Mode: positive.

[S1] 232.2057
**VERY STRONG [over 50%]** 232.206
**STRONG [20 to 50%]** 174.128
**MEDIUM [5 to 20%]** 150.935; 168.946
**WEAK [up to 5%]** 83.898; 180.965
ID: Best ion formula, uncertain: C16H26N+. RT = 10.7 min

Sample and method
Acquired on: Q Exactive
Run type: blank
Method: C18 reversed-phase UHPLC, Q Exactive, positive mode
Project: SEED - Rat Cecum
MassIVE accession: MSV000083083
